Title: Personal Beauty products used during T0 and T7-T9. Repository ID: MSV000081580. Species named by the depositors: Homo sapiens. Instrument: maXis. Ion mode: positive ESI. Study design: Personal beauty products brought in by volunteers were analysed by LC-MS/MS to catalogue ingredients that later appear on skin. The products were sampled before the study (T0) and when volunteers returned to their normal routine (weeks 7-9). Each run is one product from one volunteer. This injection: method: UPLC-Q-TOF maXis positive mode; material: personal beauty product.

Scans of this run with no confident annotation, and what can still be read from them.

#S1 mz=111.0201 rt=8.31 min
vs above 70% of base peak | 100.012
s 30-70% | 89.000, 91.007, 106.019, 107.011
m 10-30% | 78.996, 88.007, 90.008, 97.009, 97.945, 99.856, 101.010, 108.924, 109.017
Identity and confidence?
Best ion formula, uncertain: C2H8O3P+. A better scan would help confirm this. Much of the strong signal is not assigned to this ion.

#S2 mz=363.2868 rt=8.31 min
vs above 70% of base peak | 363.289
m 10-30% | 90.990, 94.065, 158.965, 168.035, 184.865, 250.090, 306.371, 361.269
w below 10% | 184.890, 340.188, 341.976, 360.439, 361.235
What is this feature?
The ion is C21H40NaO3+. This ion alone may not settle the call. Much of the strong signal is not assigned to this ion.

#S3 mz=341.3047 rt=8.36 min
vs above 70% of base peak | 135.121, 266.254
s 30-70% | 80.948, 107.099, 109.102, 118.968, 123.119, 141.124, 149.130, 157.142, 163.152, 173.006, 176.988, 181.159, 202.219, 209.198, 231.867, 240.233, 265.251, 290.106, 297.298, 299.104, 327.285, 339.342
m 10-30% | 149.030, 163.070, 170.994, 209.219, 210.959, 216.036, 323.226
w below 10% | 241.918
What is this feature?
The ion is C21H41O3+. A better scan would help confirm this. Much of the strong signal is not assigned to this ion.

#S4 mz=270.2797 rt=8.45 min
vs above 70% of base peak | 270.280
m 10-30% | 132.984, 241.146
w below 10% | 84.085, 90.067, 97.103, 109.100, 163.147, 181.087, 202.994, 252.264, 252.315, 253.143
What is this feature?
Best ion formula, uncertain: C17H36NO+. A better scan would help confirm this.

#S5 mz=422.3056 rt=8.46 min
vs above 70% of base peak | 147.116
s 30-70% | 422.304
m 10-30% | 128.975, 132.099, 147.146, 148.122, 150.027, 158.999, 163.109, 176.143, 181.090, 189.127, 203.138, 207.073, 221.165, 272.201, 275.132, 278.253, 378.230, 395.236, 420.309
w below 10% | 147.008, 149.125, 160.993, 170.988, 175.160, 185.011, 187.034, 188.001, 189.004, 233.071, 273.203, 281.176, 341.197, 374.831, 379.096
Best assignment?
Best ion formula, uncertain: C28H40NO2+.

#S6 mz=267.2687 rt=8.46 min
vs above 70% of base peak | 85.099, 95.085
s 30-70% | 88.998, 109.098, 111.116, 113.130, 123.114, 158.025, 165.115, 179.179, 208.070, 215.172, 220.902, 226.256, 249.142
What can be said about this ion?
Best ion formula, uncertain: C18H35O+. Much of the strong signal is not assigned to this ion.

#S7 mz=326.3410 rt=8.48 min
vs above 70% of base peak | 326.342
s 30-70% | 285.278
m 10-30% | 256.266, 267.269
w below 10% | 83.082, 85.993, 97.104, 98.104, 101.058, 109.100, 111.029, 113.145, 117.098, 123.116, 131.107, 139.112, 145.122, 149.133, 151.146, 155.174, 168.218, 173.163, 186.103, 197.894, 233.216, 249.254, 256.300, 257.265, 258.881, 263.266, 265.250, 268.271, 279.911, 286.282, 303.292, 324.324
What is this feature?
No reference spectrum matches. No formula scored well.

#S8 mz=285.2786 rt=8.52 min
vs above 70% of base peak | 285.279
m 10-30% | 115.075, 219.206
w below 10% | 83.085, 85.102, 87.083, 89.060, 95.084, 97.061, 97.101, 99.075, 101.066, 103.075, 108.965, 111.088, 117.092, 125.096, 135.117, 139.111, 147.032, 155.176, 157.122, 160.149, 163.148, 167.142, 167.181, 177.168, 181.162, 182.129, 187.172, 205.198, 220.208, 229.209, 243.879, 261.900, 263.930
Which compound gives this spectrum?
Best ion formula, uncertain: C18H37O2+.

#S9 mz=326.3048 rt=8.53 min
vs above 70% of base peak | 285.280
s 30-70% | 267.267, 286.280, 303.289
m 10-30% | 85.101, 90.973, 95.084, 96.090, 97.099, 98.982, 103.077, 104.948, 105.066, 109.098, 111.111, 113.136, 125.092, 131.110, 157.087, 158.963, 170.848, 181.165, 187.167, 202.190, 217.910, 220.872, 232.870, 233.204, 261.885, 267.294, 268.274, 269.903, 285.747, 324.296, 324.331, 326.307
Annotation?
The ion is C20H40NO2+. Much of the strong signal is not assigned to this ion.

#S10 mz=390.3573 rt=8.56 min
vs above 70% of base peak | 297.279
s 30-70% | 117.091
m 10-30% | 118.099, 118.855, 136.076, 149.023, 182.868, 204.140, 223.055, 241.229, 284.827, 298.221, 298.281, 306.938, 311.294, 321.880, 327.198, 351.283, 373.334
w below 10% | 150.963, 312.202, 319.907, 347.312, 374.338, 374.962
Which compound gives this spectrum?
Best ion formula, uncertain: C22H48NO4+.

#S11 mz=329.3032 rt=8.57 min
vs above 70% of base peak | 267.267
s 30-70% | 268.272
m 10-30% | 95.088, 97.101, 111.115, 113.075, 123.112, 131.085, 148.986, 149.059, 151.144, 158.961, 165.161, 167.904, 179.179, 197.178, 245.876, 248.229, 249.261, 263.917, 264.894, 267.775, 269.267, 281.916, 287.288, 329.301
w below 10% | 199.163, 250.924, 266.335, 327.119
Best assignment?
The ion is C20H41O3+. A better scan would help confirm this. Much of the strong signal is not assigned to this ion.

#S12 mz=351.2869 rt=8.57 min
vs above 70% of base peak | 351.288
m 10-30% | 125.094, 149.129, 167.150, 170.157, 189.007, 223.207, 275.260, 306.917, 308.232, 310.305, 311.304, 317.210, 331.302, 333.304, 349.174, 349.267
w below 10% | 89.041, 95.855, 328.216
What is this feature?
Best ion formula, uncertain: C20H40NaO3+. This ion alone may not settle the call.

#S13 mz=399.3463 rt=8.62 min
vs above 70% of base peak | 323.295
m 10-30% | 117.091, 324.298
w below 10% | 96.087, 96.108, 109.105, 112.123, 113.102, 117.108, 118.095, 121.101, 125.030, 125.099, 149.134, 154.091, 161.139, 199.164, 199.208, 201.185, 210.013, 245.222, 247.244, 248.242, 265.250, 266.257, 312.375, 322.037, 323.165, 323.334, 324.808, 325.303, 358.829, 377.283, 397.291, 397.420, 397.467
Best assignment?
Likely formula C24H46O4 ([M+H]+, ion C24H47O4+). Class: Fatty Acyls. Confidence 0.84.
Structure candidates for C24H46O4 [M+H]+, most likely first: Dilauroyl peroxide, CCCCCCCCCCCC(=O)OOC(=O)CCCCCCCCCCC 0.23; 1-(2-hydroxypropoxy)propan-2-yl (Z)-octadec-9-enoate, CCCCCCCCC=CCCCCCCCC(=O)OC(C)COCC(C)O 0.09; 2-(2-methoxyethoxy)ethyl 8-(2-octylcyclopropyl)octanoate, CCCCCCCCC1CC1CCCCCCCC(=O)OCCOCCOC 0.05; 2-(2-hydroxypropoxy)propyl octadec-9-enoate, CCCCCCCCC=CCCCCCCCC(=O)OCC(C)OCC(C)O 0.04; none of these 0.59
Annotated peaks: 117.091 C6H13O2+; 121.101 C9H13+; 323.295 C21H39O2+ loss of C3H8O2

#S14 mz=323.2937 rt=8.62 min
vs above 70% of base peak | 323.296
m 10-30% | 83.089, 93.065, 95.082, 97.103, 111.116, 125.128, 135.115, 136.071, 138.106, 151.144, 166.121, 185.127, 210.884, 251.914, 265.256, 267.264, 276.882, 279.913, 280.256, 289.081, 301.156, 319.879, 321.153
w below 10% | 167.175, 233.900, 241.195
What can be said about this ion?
Best ion formula, uncertain: C21H39O2+. May be an in-source fragment. Much of the strong signal is not assigned to this ion.

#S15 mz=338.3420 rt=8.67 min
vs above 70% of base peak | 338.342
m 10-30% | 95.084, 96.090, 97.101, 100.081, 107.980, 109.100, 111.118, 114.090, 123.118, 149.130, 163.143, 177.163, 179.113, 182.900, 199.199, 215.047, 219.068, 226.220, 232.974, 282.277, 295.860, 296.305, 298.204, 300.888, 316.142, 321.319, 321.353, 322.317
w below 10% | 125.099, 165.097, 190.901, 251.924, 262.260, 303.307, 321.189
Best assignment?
Best ion formula, uncertain: C22H44NO+.

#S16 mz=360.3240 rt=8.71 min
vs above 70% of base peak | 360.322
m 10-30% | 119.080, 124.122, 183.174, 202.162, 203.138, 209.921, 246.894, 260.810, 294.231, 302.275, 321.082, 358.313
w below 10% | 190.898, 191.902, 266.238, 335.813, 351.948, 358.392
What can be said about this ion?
Best ion formula, uncertain: C22H43NNaO+. This ion alone may not settle the call.
